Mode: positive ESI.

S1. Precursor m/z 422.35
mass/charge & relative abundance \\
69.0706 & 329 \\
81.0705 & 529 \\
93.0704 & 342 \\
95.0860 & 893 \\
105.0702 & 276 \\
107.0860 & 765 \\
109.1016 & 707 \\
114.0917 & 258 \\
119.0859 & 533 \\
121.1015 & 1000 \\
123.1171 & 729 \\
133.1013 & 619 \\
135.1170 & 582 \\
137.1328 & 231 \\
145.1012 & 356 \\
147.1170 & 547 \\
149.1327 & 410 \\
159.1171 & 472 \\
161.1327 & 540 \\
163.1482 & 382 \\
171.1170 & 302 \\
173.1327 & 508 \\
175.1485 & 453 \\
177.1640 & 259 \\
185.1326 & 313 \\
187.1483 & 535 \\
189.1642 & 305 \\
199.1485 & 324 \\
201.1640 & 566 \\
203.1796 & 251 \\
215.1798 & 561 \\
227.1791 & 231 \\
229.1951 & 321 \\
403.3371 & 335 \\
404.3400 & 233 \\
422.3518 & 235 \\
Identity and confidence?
Fragments with one fitting formula: 119.0859 C9H11+, 109.1016 C8H13+, 107.0860 C8H11+, 95.0860 C7H11+, 81.0705 C6H9+. RT = 5.0 min

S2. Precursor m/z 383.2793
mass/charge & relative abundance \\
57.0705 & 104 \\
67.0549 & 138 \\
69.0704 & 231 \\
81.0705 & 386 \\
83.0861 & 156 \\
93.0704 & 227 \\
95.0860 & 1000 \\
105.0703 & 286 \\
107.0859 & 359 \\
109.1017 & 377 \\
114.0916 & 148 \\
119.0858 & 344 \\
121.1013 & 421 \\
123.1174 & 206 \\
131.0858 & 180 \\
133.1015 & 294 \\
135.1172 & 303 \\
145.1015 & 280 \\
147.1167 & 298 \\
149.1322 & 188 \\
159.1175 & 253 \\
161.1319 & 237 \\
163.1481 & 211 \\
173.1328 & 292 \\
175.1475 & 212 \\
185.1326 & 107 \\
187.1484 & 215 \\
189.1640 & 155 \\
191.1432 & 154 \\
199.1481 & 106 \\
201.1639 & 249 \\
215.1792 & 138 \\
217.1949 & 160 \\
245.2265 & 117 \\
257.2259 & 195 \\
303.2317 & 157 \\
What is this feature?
Fragments with one fitting formula: 119.0858 C9H11+, 109.1017 C8H13+, 107.0859 C8H11+, 95.0860 C7H11+, 81.0705 C6H9+. RT = 5.7 min

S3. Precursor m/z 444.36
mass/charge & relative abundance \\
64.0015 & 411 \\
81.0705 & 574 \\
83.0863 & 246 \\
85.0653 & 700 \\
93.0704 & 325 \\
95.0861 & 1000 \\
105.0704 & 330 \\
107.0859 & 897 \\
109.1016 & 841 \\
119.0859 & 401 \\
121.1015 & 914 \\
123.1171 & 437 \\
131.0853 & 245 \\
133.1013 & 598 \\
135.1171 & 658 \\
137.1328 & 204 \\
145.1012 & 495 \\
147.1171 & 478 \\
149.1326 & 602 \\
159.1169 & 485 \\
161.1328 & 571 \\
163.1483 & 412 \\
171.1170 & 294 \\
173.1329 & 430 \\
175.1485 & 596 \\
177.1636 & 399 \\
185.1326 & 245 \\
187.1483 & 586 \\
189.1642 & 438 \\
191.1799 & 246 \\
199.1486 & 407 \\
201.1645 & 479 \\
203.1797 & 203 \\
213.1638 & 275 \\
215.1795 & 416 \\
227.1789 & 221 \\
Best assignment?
Fragments with one fitting formula: 109.1016 C8H13+, 107.0859 C8H11+, 95.0861 C7H11+, 85.0653 C5H9O+, 81.0705 C6H9+. RT = 5.2 min

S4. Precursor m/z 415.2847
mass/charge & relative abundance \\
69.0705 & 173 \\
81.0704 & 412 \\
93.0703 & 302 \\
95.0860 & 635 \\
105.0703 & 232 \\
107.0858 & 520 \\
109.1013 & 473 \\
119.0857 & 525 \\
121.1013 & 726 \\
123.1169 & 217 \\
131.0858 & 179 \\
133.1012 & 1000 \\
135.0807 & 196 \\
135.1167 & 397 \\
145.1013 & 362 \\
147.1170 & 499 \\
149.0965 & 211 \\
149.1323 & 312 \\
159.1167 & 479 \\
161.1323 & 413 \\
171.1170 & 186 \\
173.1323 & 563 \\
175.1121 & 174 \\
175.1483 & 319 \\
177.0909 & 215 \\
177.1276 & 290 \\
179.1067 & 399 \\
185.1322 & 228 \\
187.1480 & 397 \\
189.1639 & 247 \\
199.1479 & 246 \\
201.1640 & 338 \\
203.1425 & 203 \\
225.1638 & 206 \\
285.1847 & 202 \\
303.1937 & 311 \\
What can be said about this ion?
Fragments with one fitting formula: 119.0857 C9H11+, 109.1013 C8H13+, 107.0858 C8H11+, 95.0860 C7H11+, 81.0704 C6H9+. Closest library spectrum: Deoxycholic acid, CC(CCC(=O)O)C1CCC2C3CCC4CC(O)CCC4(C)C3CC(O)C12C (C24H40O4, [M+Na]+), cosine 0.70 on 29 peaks; too weak to name it. RT = 5.4 min

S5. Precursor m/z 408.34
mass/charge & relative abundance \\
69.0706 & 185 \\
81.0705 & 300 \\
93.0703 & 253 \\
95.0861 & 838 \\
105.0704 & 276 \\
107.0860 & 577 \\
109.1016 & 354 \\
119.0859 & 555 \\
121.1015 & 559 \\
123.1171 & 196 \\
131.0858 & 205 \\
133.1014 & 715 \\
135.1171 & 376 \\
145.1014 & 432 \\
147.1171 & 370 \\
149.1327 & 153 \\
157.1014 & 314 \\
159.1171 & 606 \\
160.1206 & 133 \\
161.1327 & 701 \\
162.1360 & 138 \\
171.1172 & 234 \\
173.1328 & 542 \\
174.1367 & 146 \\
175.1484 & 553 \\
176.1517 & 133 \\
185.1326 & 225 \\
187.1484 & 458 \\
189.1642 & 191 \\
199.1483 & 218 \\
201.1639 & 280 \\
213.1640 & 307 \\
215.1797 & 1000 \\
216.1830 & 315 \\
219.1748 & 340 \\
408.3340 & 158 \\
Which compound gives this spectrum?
Fragments with one fitting formula: 157.1014 C12H13+, 119.0859 C9H11+, 109.1016 C8H13+, 107.0860 C8H11+, 95.0861 C7H11+. RT = 5.0 min

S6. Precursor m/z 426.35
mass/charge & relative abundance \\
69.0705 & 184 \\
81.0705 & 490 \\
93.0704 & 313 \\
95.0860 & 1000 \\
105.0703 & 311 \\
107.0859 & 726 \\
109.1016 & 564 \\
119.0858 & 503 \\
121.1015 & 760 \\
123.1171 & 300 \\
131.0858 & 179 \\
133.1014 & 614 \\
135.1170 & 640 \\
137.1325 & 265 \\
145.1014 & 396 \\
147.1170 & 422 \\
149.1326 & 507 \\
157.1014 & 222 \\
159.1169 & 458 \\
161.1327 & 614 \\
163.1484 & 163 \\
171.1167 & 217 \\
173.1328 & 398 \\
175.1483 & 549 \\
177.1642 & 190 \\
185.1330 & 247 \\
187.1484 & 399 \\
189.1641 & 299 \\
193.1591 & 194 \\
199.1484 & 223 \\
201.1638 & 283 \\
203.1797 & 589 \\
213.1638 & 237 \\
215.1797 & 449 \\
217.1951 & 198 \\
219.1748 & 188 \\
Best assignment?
Fragments with one fitting formula: 119.0858 C9H11+, 109.1016 C8H13+, 107.0859 C8H11+, 95.0860 C7H11+, 81.0705 C6H9+. RT = 5.0 min

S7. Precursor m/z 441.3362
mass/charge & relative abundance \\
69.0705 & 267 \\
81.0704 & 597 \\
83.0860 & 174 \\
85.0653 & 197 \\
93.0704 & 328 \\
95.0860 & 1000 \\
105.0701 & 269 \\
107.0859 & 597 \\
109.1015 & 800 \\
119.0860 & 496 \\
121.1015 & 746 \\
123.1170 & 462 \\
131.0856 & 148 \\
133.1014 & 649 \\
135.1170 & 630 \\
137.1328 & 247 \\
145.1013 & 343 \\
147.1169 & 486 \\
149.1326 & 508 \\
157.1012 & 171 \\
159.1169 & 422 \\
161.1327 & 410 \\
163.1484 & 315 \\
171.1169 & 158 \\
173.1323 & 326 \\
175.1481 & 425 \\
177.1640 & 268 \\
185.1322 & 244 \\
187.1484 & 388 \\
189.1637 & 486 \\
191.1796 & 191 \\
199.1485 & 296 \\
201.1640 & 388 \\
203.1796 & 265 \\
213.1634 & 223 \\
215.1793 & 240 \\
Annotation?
Fragments with one fitting formula: 119.0860 C9H11+, 109.1015 C8H13+, 107.0859 C8H11+, 95.0860 C7H11+, 81.0704 C6H9+. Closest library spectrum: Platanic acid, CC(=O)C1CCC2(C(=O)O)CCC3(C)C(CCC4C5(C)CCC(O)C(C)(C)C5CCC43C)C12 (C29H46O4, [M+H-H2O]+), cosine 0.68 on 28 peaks; too weak to name it. RT = 5.6 min

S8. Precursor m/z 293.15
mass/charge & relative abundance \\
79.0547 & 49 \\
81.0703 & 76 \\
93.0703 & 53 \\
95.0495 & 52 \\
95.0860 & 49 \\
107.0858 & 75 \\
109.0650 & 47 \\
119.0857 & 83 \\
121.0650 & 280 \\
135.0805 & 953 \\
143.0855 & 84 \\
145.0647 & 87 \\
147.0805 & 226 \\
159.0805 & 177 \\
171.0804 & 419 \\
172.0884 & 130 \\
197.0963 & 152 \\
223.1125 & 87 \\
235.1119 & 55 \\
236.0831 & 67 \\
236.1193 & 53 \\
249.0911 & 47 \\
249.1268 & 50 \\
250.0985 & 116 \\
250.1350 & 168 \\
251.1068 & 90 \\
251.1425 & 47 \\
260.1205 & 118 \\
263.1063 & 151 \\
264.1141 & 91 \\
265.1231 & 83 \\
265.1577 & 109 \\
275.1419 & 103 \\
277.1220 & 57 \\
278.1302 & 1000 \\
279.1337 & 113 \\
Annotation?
Fragments with one fitting formula: 143.0855 C11H11+, 119.0857 C9H11+, 107.0858 C8H11+, 93.0703 C7H9+, 81.0703 C6H9+. RT = 5.3 min

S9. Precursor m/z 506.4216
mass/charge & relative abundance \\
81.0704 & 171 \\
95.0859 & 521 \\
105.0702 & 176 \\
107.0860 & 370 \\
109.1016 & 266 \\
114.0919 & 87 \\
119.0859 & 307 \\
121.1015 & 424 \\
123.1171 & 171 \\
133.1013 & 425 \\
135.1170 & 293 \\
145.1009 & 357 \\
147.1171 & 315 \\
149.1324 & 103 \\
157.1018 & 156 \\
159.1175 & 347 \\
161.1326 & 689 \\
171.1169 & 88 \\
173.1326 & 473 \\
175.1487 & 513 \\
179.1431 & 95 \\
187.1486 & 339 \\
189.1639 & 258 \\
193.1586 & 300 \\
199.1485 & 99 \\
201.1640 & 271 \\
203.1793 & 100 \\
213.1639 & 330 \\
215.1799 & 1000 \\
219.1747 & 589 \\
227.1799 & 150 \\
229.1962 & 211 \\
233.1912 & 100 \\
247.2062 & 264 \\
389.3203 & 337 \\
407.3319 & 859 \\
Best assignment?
Fragments with one fitting formula: 119.0859 C9H11+, 109.1016 C8H13+, 107.0860 C8H11+, 105.0702 C8H9+, 95.0859 C7H11+. RT = 5.1 min

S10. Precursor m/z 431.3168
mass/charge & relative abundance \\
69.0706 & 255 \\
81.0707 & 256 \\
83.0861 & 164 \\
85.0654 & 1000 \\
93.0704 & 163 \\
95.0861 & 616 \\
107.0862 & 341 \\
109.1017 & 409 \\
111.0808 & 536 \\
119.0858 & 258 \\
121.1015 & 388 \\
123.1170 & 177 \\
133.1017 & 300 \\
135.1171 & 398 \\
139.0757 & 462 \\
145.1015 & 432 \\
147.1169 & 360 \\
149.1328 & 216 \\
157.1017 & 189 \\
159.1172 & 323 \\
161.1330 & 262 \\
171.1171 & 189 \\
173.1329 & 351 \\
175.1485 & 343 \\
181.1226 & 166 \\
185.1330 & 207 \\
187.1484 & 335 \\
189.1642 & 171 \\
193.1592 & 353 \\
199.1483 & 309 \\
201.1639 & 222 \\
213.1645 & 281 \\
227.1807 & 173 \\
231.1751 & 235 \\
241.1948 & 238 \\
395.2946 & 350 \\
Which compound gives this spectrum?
Fragments with one fitting formula: 119.0858 C9H11+, 109.1017 C8H13+, 107.0862 C8H11+, 95.0861 C7H11+, 85.0654 C5H9O+. RT = 5.2 min

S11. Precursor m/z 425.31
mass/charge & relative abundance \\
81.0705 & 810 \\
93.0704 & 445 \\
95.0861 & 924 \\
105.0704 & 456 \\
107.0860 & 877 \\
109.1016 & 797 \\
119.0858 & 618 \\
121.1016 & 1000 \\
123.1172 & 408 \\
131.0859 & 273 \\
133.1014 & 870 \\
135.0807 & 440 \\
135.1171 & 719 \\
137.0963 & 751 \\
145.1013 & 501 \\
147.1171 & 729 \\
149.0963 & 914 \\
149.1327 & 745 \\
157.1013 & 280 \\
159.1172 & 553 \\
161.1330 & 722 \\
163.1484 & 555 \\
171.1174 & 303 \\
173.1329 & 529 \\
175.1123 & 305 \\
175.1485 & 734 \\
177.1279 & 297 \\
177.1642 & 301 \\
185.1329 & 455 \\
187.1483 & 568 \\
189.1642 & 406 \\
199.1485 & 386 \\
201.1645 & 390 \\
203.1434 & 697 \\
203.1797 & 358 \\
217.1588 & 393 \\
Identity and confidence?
Fragments with one fitting formula: 119.0858 C9H11+, 109.1016 C8H13+, 107.0860 C8H11+, 95.0861 C7H11+, 81.0705 C6H9+. RT = 5.8 min

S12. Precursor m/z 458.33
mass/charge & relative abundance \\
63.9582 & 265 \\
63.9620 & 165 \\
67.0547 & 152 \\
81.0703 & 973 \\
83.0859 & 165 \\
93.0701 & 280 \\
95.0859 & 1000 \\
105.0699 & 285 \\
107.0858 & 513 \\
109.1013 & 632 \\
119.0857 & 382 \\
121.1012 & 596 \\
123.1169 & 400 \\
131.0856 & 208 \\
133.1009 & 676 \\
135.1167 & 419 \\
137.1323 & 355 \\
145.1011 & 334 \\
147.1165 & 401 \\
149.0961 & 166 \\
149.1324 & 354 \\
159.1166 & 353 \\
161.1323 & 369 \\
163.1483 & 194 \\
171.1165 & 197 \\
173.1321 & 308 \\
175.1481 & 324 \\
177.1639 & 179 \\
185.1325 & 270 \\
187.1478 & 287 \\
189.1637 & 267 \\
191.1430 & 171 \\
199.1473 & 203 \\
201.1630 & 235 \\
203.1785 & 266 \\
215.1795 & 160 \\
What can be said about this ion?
Fragments with one fitting formula: 119.0857 C9H11+, 109.1013 C8H13+, 107.0858 C8H11+, 95.0859 C7H11+, 81.0703 C6H9+. RT = 5.6 min

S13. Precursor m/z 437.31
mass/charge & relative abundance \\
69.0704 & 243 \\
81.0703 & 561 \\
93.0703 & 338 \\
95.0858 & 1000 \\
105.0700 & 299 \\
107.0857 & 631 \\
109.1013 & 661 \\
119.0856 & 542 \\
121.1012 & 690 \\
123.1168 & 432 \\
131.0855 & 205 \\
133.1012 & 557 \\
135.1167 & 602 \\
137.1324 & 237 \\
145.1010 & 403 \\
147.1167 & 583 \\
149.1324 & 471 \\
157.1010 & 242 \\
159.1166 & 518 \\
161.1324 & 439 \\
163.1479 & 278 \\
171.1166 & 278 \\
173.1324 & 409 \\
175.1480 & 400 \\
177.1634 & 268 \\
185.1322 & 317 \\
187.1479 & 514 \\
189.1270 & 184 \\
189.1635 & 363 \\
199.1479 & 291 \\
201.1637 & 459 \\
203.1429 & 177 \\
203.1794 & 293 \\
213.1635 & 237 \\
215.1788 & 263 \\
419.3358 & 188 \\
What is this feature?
Fragments with one fitting formula: 119.0856 C9H11+, 109.1013 C8H13+, 107.0857 C8H11+, 95.0858 C7H11+, 81.0703 C6H9+. RT = 5.5 min

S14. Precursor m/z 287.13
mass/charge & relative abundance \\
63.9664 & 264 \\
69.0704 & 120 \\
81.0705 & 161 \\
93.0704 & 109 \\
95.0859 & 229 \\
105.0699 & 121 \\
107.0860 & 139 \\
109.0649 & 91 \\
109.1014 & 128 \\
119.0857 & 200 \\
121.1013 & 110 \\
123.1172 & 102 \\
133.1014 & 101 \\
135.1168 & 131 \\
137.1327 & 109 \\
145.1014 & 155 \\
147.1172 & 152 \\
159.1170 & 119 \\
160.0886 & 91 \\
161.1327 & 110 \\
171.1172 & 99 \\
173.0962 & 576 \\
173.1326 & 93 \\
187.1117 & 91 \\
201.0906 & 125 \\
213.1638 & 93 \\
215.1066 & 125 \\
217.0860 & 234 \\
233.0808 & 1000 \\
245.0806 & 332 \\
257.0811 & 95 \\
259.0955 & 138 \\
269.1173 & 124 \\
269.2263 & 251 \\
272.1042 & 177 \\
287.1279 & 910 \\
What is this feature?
Fragments with one fitting formula: 119.0857 C9H11+, 109.1014 C8H13+, 107.0860 C8H11+, 95.0859 C7H11+, 81.0705 C6H9+. RT = 5.3 min

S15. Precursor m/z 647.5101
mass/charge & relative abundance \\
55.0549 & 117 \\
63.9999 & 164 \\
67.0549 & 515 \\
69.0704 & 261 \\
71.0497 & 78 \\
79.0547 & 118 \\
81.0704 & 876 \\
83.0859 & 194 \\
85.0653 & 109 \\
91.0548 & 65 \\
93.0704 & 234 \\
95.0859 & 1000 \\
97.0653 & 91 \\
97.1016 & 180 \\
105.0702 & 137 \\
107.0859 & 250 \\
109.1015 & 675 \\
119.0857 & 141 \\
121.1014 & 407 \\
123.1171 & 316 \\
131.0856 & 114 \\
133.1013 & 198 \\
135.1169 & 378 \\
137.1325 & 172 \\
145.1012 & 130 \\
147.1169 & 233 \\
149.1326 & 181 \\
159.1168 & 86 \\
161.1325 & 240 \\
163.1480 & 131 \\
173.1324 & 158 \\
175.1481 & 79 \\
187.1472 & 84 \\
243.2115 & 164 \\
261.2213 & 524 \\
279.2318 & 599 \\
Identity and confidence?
Fragments with one fitting formula: 109.1015 C8H13+, 95.0859 C7H11+, 81.0704 C6H9+, 69.0704 C5H9+, 67.0549 C5H7+. RT = 5.4 min

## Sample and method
Organism: Euphorbiaceae
MS platform: Q-Exactive Plus
Study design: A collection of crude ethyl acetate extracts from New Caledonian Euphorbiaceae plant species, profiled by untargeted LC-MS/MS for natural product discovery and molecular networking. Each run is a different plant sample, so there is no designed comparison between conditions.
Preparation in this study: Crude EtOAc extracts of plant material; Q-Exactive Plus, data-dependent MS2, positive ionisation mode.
Method: Q-Exactive Plus, ddMS2, positive mode
Material: plant crude extract
Extract: ethyl acetate
Setting: New Caledonia
Dataset: New Caledonian Euphorbiaceae part1
Repository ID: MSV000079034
